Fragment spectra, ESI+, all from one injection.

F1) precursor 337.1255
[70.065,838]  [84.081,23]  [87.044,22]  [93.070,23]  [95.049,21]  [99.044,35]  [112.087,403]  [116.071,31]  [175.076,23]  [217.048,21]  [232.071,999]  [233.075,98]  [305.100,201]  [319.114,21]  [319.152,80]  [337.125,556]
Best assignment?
Mass differences fit CH4O to 305.100. By mass alone: 112.087 C5H10N3+, 70.065 C4H8N+. Commonly read as 70.065 (proline immonium), though other structures fit. Ranked ion formulas (unconfirmed): C13H17N6O5+ (score 0.41, explains 88%). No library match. It comes off at 2.8 min.

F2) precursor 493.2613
[86.097,26]  [87.044,20]  [151.038,22]  [181.050,33]  [435.159,27]  [435.221,947][C18H36NaO10+ (C3H6O lost)]  [436.225,85]  [493.263,999][precursor]
What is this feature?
Ion C21H42NaO11+, likely [M+Na]+ of C21H42O11; structure open. This ion alone may not settle the call. Estimated probability 0.86. It comes off at 2.8 min.

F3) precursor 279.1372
[79.054,36][C6H7+]  [81.070,36][C6H9+ (C13H10O2 lost)]  [87.044,29][C4H7O2+ (C15H12 lost)]  [91.054,28][C7H7+ (C12H12O2 lost)]  [107.049,112][C7H7O+ (C12H12O lost)]  [109.029,27][C6H5O2+ (C13H14 lost)]  [109.065,31][C7H9O+ (C12H10O lost)]  [115.055,27][C9H7+ (C10H12O2 lost)]  [116.062,33]  [117.070,91][C9H9+ (C10H10O2 lost)]  [123.044,48][C7H7O2+ (C12H12 lost)]  [129.070,37][C10H9+ (C9H10O2 lost)]  [131.049,121][C9H7O+ (C10H12O lost)]  [132.057,69][C9H8O+•]  [133.065,37][C9H9O+ (C10H10O lost)]  [135.081,80][C9H11O+ (C10H8O lost)]  [138.033,83]  [145.065,45][C10H9O+ (C9H10O lost)]  [147.037,31]  [159.081,25][C11H11O+ (C8H8O lost)]  [160.046,69]  [182.059,44]  [194.118,25]  [195.102,27]  [199.076,71][C13H11O2+ (C6H8 lost)]  [204.072,30]  [211.075,365][C14H11O2+ (C5H8 lost)]  [212.079,28]  [219.081,53][C16H11O+ (C3H8O lost)]  [223.076,115][C15H11O2+ (C4H8 lost)]  [225.091,261][C15H13O2+ (C4H6 lost)]  [237.091,520][C16H13O2+ (C3H6 lost)]  [238.097,55]  [251.107,44][C17H15O2+ (C2H4 lost)]  [261.128,130][C19H17O+ (H2O lost)]  [279.139,999][precursor]
What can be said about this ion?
Ion C19H19O2+, likely [M+H]+ of C19H18O2; structure open. Estimated probability 0.88. It comes off at 2.8 min.
Ranked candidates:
30% Oc1ccc2cc1Oc1ccc(cc1)CCC=CC=CC2 as [M+H]+
5% Oc1ccc2cc1Oc1ccc(cc1)CCC=CC(O)CC2 as [M+H-H2O]+
65% not listed

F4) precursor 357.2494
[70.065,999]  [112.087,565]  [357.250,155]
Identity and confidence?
By mass alone: 112.087 C5H10N3+, 70.065 C4H8N+. Commonly read as 70.065 (proline immonium), though other structures fit. Ranked ion formulas (unconfirmed): C17H33N4O4+ (score 0.48, explains 88%). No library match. It comes off at 2.9 min.

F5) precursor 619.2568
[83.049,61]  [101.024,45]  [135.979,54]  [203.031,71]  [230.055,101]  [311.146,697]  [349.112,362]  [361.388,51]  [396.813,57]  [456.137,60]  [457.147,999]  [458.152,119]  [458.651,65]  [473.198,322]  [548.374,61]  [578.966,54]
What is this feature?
Mass differences fit C6H10O4 to 473.198. By mass alone: 83.049 C5H7O+. Formula: undetermined. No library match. It comes off at 3.0 min.

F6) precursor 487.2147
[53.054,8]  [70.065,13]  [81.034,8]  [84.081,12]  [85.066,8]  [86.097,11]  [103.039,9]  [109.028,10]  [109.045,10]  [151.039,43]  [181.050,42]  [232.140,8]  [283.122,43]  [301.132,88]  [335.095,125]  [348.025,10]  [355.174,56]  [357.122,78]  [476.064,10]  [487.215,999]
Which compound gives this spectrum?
Mass differences fit C5H8O4 to 355.174. By mass alone: 103.039 C4H7O3+, 86.097 C5H12N+, 84.081 C5H10N+, 81.034 C5H5O+, 70.065 C4H8N+. Formula: undetermined. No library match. It comes off at 3.0 min.

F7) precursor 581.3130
[70.065,48]  [81.034,67][C5H5O+]  [153.053,50][C6H10NaO3+]  [167.070,230][C9H11O3+]  [181.050,95][C9H9O4+]  [202.037,47]  [286.273,53]  [523.273,928]  [524.284,97]  [581.316,999][precursor]
Identity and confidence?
Ion formula probably C25H50NaO13+. This ion alone may not settle the call. Estimated probability 0.65. It comes off at 3.0 min.

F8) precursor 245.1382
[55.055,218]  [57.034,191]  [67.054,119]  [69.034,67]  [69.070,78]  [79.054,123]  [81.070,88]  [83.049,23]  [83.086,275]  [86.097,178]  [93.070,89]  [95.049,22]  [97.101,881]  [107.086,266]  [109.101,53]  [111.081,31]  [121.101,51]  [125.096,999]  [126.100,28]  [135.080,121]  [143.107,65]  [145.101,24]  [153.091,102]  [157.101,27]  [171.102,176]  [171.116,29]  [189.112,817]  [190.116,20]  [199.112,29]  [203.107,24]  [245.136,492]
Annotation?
Mass differences fit C6H10O5 to 83.086. By mass alone: 171.102 C9H15O3+, 143.107 C8H15O2+, 125.096 C8H13O+, 121.101 C9H13+, 109.101 C8H13+, 107.086 C8H11+, 97.101 C7H13+, 93.070 C7H9+, 86.097 C5H12N+, 83.086 C6H11+, 81.070 C6H9+, 79.054 C6H7+, 69.070 C5H9+, 69.034 C4H5O+, 67.054 C5H7+, 57.034 C3H5O+, 55.055 C4H7+. Commonly read as 86.097 (leucine or isoleucine immonium), though other structures fit. Formula: undetermined. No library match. It comes off at 3.0 min.

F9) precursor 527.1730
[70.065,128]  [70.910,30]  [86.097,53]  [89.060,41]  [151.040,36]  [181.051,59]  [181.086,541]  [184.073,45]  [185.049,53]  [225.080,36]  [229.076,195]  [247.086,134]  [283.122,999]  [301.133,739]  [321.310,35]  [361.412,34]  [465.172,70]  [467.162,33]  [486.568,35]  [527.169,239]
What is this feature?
By mass alone: 86.097 C5H12N+, 70.065 C4H8N+. Formula: undetermined. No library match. It comes off at 3.0 min.

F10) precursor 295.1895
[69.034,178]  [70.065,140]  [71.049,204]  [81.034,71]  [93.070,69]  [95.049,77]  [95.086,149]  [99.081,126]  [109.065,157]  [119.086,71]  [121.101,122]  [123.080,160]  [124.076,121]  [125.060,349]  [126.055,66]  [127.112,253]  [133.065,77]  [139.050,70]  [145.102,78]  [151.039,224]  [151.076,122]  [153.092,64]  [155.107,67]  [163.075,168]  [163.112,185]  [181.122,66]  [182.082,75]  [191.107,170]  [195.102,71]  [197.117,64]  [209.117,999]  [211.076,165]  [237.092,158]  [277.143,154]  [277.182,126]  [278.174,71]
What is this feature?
By mass alone: 163.112 C11H15O+, 155.107 C9H15O2+, 153.092 C9H13O2+, 151.076 C9H11O2+, 145.102 C11H13+, 127.112 C8H15O+, 125.060 C7H9O2+, 123.080 C8H11O+, 121.101 C9H13+, 119.086 C9H11+, 109.065 C7H9O+, 99.081 C6H11O+, 95.086 C7H11+, 95.049 C6H7O+, 93.070 C7H9+, 81.034 C5H5O+, 71.049 C4H7O+, 70.065 C4H8N+, 69.034 C4H5O+. Formula: undetermined. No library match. It comes off at 3.1 min.

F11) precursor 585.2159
[79.054,53][C6H7+]  [81.034,46][C5H5O+]  [83.050,99][C5H7O+]  [84.117,48]  [87.044,99][C4H7O2+]  [89.060,119][C4H9O2+]  [97.065,61][C6H9O+]  [101.973,49]  [121.077,48]  [133.086,77][C6H13O3+]  [167.070,51][C9H11O3+]  [179.207,50]  [181.049,59][C9H9O4+]  [189.053,121][C9H10NaO3+]  [213.074,233][C8H14NaO5+]  [288.084,54][C12H16O8+•]  [328.057,63]  [335.345,55]  [357.115,209][C14H22NaO9+]  [585.217,999][precursor]
Annotation?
Ion C25H38NaO14+, likely [M+Na]+ of C25H38O14; structure open. This scan alone may not settle the call. Estimated probability 0.88. It comes off at 3.1 min.
Ranked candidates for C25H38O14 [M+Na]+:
15% CCOC(=O)CC(C)(O)CC(=O)OCC1OC(Oc2c(OC)cc(CC(O)CO)cc2OC)C(O)C(O)C1O (in silico)
85% not listed

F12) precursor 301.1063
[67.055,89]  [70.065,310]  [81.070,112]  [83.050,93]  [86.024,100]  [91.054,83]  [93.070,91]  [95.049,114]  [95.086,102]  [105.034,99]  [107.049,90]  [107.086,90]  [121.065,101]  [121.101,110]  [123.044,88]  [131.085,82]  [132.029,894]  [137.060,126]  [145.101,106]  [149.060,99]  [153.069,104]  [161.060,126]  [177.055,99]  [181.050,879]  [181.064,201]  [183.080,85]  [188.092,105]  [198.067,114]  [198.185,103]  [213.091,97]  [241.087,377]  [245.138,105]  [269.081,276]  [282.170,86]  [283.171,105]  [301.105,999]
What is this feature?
Mass differences fit CH4O to 269.081, C2H4O2 to 241.087. By mass alone: 145.101 C11H13+, 131.085 C10H11+, 123.044 C7H7O2+, 121.101 C9H13+, 121.065 C8H9O+, 107.086 C8H11+, 107.049 C7H7O+, 95.086 C7H11+, 95.049 C6H7O+, 93.070 C7H9+, 91.054 C7H7+, 86.024 C3H4NO2+, 83.050 C5H7O+, 81.070 C6H9+, 70.065 C4H8N+, 67.055 C5H7+. Commonly read as 70.065 (proline immonium), though other structures fit. Formula: undetermined. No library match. It comes off at 3.1 min.

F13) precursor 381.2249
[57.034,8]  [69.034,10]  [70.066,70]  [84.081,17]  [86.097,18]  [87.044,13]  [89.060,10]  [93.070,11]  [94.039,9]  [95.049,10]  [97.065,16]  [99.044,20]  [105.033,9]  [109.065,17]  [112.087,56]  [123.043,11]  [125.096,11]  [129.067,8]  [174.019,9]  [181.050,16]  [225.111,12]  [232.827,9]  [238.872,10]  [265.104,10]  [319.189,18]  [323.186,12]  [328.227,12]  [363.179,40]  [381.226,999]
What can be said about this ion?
By mass alone: 125.096 C8H13O+, 112.087 C5H10N3+, 109.065 C7H9O+, 99.044 C5H7O2+, 97.065 C6H9O+, 95.049 C6H7O+, 93.070 C7H9+, 89.060 C4H9O2+, 87.044 C4H7O2+, 86.097 C5H12N+, 84.081 C5H10N+, 70.066 C4H8N+, 69.034 C4H5O+, 57.034 C3H5O+. Commonly read as 86.097 (leucine or isoleucine immonium), 84.081 (lysine or pipecolate immonium), 70.066 (proline immonium), though other structures fit. Formula: undetermined. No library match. It comes off at 3.1 min.

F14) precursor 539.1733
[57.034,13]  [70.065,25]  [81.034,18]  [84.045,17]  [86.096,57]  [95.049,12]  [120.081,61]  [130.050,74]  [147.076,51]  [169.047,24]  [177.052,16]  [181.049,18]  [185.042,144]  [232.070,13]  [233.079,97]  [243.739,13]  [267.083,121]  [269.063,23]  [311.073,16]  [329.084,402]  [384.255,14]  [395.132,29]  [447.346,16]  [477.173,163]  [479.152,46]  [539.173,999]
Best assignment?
Mass differences fit C2H4O2 to 479.152. By mass alone: 147.076 C5H11N2O3+, 130.050 C5H8NO3+, 120.081 C8H10N+, 86.096 C5H12N+, 70.065 C4H8N+. Commonly read as 120.081 (phenylalanine immonium), though other structures fit. Formula: undetermined. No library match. It comes off at 3.2 min.

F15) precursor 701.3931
[67.055,23][C5H7+]  [69.070,13][C5H9+]  [79.054,99][C6H7+]  [81.034,134][C5H5O+]  [81.070,61][C6H9+]  [83.049,68][C5H7O+]  [91.054,32][C7H7+]  [93.070,32][C7H9+]  [95.049,28][C6H7O+]  [101.060,20][C5H9O2+]  [105.070,27][C8H9+]  [107.049,25][C7H7O+]  [109.065,15][C7H9O+]  [117.070,16][C9H9+]  [121.065,22][C8H9O+]  [121.102,18][C9H13+]  [127.075,18][C7H11O2+]  [131.086,83][C10H11+]  [133.101,17][C10H13+]  [170.143,18]  [181.050,22][C9H9O4+]  [197.082,18]  [205.048,54]  [447.341,19]  [701.394,999][precursor]
Annotation?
Tentatively HO-PEG15-OH, OCCOCCOCCOCCOCCOCCOCCOCCOCCOCCOCCOCCOCCOCCOCCO or a related isomer (C30H62O16, [M+Na]+). This ion alone may not settle the call. Estimated probability 0.65. It comes off at 3.2 min.

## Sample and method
Organism or sample type: Homo sapiens
MS platform: Q Exactive
Study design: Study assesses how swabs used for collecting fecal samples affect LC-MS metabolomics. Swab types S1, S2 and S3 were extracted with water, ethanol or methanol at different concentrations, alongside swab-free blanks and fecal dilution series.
Swab type: S2
Method: C18 RP-UHPLC Q Exactive positive
Extract: 50% methanol
Material: feces
Dataset: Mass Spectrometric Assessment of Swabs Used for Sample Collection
